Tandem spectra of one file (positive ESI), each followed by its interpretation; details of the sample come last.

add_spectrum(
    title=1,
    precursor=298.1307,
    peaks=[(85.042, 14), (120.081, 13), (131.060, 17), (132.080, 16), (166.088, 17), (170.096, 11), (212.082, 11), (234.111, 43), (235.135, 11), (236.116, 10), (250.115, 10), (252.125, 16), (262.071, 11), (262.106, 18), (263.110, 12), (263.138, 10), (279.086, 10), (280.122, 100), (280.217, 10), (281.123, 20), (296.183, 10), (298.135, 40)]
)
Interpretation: C14H20NO6+; most likely C14H19NO6 as [M+H]+. No structure assigned. A better scan would help confirm this. tR 1.0 min.
Possible structures for C14H19NO6 [M+H]+ (probability): O=C(O)C(Cc1ccccc1)NCC(=O)C(O)C(O)CO 30% | O=C(O)C(Cc1ccccc1)NCC1(O)OCC(O)C1O 3% | none of these 67%
Fragment ions: 120.081 C8H10N+ | 132.080 C9H10N+ | 166.088 C9H12NO2+ | 252.125 C13H18NO4+ loss of CH2O2 | 280.122 C14H18NO5+ loss of H2O

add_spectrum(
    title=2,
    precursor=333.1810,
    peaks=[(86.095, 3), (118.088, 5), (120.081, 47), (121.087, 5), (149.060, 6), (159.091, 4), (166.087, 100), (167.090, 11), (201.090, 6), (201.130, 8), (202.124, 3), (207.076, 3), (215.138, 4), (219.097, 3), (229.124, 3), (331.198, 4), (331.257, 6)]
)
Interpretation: C18H25N2O4+; most likely C18H24N2O4 as [M+H]+. No structure assigned. A better scan would help confirm this. tR 1.0 min.
Fragment ions: 118.088 C5H12NO2+ | 120.081 C8H10N+ | 149.060 C9H9O2+ | 159.091 C10H11N2+ | 166.087 C9H12NO2+ | 201.130 C14H17O+

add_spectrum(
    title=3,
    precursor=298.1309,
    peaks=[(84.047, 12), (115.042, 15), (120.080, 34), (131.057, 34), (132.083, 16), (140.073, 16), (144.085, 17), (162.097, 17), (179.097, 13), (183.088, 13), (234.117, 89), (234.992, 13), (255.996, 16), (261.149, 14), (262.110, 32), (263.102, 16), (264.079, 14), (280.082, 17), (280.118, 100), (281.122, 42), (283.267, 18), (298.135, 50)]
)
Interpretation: Losses from the precursor: 2 H2O to 262.110, CH2O2 + H2O to 234.117. Low-mass fragments fit 140.073 C7H10NO2+. tR 1.0 min.

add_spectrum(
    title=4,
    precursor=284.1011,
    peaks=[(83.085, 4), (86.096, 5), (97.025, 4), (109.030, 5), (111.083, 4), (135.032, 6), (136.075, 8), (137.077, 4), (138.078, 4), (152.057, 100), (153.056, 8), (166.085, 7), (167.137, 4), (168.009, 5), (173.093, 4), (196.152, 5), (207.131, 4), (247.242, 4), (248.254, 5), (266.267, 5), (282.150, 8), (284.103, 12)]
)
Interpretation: C10H14N5O5+; most likely C10H13N5O5 as [M+H]+. No structure assigned. tR 1.0 min.
Fragment ions: 83.085 C6H11+ | 109.030 C6H5O2+ | 152.057 C5H6N5O+ | 284.103 precursor

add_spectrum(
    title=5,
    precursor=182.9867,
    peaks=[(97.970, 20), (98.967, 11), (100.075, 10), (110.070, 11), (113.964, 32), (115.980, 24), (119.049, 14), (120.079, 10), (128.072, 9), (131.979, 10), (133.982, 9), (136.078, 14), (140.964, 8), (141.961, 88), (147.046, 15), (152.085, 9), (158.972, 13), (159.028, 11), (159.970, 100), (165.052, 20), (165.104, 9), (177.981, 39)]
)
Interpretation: Likely inorganic or metal-containing ion. tR 1.1 min.

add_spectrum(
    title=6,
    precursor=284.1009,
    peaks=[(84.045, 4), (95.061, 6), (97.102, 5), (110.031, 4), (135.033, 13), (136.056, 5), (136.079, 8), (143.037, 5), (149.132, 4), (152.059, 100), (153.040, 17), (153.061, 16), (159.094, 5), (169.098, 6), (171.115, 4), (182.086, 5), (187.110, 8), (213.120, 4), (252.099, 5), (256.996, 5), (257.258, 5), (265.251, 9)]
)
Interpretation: C10H14N5O5+; most likely C10H13N5O5 as [M+H]+. No structure assigned. tR 1.1 min.
Possible structures for C10H13N5O5 [M+H]+ (probability): Guanosine, Nc1nc2c(ncn2C2OC(CO)C(O)C2O)c(=O)[nH]1 12% | Nc1c2ncn(C3OC(CO)C(O)C3O)c2nc[n+]1[O-] 4% | 7-beta-Ribofuranosylguanine, Nc1nc2ncn(C3OC(CO)C(O)C3O)c2c(=O)[nH]1 4% | none of these 80%
Fragment ions: 84.045 C4H6NO+ | 95.061 C5H7N2+ | 97.102 C7H13+ | 169.098 C8H13N2O2+

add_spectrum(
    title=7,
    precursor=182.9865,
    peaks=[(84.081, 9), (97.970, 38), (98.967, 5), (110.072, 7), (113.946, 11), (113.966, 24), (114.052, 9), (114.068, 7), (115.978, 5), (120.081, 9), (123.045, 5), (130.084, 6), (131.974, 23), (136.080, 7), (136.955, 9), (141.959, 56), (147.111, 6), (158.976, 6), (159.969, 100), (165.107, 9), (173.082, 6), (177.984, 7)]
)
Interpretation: Likely inorganic or metal-containing ion. tR 1.1 min.

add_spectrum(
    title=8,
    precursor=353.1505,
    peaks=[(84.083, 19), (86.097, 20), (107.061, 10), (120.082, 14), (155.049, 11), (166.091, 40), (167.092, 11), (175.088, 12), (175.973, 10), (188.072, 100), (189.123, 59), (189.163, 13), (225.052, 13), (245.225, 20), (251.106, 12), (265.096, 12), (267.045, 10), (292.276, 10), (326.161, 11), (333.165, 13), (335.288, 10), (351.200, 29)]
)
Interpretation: Tentative composition C18H22N2NaO4+. This ion alone may not settle the call. tR 1.1 min.
Fragment ions: 86.097 C5H12N+ | 107.061 C6H7N2+ | 120.082 C8H10N+ | 155.049 C11H7O+ | 175.088 C10H11N2O+ | 188.072 C11H10NO2+ | 189.123 C8H17N2O3+ | 225.052 C12H10NaO3+

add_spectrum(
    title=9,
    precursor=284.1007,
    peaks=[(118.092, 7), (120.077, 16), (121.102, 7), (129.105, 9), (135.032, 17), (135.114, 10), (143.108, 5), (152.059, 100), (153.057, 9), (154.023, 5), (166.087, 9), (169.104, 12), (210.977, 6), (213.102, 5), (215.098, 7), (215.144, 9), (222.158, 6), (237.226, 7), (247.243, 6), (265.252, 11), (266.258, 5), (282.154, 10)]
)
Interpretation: C10H14N5O5+; most likely C10H13N5O5 as [M+H]+. No structure assigned. tR 1.1 min.
Fragment ions: 120.077 C3H10N3O2+ | 135.032 C5H3N4O+

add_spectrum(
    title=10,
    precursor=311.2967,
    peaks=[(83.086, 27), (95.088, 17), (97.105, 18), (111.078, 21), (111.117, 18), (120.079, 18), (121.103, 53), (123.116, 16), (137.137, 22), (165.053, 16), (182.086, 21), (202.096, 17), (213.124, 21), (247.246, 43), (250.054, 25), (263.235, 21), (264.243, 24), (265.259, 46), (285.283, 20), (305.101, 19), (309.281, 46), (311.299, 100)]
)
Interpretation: Low-mass fragments fit 111.117 C8H15+, 83.086 C6H11+. tR 1.1 min.

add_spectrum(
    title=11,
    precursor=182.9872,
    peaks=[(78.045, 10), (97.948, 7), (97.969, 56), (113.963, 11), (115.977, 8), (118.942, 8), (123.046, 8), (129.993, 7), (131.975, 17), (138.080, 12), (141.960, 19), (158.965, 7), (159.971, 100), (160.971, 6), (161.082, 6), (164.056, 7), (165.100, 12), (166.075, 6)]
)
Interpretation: Likely inorganic or metal-containing ion. tR 1.2 min.

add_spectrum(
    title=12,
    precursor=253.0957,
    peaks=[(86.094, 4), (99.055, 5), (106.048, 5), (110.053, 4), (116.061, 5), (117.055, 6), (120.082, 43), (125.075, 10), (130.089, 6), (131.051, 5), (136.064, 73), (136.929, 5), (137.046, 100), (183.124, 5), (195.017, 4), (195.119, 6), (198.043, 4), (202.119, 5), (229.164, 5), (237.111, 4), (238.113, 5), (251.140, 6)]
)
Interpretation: C10H13N4O4+; most likely C10H12N4O4 as [M+H]+. No structure assigned. A better scan would help confirm this. tR 1.2 min.
Possible structures for C10H12N4O4 [M+H]+ (probability): Deoxyinosine, O=c1[nH]cnc2c1ncn2C1CC(O)C(CO)O1 11% | none of these 89%
Fragment ions: 99.055 C4H7N2O+ | 117.055 C5H9O3+ | 120.082 C8H10N+ | 137.046 C5H5N4O+

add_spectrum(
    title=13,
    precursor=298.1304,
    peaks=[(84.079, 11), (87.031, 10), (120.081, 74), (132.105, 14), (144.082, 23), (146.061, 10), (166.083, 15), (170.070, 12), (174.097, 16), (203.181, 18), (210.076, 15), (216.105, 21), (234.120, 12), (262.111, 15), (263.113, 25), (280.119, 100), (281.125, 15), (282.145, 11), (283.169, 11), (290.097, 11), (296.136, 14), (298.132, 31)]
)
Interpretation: Tentative composition C14H20NO6+. tR 1.2 min.
Fragment ions: 120.081 C8H10N+ | 144.082 C10H10N+ | 146.061 C9H8NO+ | 210.076 C10H12NO4+ loss of C4H8O2 | 280.119 C14H18NO5+ loss of H2O | 298.132 precursor

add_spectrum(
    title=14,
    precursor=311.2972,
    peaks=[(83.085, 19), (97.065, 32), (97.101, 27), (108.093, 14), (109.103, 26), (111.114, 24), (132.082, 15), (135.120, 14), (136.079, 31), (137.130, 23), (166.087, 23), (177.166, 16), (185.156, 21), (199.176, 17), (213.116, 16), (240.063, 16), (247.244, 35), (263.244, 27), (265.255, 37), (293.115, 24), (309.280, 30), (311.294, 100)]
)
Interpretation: Tentative composition C20H39O2+. tR 1.2 min.

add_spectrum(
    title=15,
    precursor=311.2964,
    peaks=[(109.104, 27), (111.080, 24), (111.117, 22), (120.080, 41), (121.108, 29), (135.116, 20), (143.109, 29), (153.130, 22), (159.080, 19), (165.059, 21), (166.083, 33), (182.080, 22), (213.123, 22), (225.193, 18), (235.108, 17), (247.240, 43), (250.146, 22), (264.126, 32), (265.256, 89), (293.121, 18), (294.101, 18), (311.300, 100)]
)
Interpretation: Losses from the precursor: C2H6O to 265.256. Low-mass fragments fit 111.117 C8H15+. tR 1.2 min.

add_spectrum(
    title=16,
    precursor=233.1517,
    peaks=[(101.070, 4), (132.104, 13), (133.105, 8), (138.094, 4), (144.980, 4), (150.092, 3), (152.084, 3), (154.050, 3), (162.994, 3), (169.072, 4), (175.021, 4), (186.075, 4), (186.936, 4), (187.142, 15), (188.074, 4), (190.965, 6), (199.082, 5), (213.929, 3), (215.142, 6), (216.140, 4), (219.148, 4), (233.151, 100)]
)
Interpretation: Composition C10H21N2O4+; not identified further. A better scan would help confirm this. tR 1.2 min.

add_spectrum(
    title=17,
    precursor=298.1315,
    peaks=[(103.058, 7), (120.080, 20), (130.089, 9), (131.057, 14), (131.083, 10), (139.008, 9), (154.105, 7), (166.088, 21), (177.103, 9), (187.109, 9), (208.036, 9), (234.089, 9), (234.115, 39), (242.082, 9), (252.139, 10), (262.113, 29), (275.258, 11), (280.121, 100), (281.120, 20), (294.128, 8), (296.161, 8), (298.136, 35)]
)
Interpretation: C14H20NO6+; most likely C14H19NO6 as [M+H]+. No structure assigned. A better scan would help confirm this. tR 1.2 min.
Fragment ions: 120.080 C8H10N+ | 166.088 C9H12NO2+ | 234.115 C13H16NO3+ loss of CH2O2 + H2O | 280.121 C14H18NO5+ loss of H2O

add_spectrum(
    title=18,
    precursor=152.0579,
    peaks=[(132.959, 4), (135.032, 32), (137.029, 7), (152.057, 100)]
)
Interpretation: Composition C5H6N5O+; not identified further. A better scan would help confirm this. tR 1.3 min.
Fragment ions: 135.032 C5H3N4O+ loss of NH3 | 152.057 precursor

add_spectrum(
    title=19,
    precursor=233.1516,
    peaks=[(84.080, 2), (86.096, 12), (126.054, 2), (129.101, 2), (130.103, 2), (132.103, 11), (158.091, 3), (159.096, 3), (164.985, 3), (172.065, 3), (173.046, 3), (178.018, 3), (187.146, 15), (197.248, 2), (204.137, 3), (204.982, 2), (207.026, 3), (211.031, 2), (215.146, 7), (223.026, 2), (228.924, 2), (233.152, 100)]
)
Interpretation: Tentative composition C10H21N2O4+. tR 1.3 min.

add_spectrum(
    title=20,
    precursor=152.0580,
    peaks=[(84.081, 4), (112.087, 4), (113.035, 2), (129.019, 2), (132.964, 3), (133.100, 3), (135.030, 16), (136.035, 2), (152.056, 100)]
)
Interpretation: Composition C5H6N5O+; not identified further. A better scan would help confirm this. tR 1.3 min.
Fragment ions: 135.030 C5H3N4O+ loss of NH3 | 152.056 precursor

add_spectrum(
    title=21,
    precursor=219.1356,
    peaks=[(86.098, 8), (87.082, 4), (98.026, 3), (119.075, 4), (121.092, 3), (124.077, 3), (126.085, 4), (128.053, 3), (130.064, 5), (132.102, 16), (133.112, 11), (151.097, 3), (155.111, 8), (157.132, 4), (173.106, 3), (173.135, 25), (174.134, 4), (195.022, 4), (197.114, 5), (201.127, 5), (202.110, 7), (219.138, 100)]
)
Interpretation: Losses from the precursor: NH3 to 202.110. Low-mass fragments fit 87.082 C5H11O+, 86.098 C5H12N+. Often a marker: 86.098 (leucine or isoleucine immonium); isomers are possible. tR 1.3 min.

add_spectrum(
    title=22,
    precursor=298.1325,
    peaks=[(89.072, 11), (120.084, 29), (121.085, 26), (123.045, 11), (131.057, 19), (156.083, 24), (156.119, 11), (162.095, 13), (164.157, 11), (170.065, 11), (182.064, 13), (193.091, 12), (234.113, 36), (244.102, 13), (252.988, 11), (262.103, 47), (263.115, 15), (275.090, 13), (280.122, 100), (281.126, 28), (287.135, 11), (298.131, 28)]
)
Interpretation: Tentative composition C14H20NO6+. A better scan would help confirm this. tR 1.3 min.
Fragment ions: 121.085 C5H13O3+ | 123.045 C7H7O2+ | 156.083 C11H10N+ | 170.065 C4H12NO6+ | 234.113 C13H16NO3+ loss of CH2O2 + H2O | 280.122 C14H18NO5+ loss of H2O | 298.131 precursor

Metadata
Organism or sample type: Mus musculus
Instrument: maXis
Study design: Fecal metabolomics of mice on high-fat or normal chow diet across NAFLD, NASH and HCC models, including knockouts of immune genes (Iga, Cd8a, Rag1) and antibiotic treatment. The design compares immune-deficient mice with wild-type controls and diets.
Health: obese, CD8KO
Antibiotics: none
Extract: ethanol-water (9:1)
Genotype: Cd8a knockout
Material: feces
Method: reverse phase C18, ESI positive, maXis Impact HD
Strain: C57Bl/6
Time: 11 months
Treatment: high-fat diet
Project: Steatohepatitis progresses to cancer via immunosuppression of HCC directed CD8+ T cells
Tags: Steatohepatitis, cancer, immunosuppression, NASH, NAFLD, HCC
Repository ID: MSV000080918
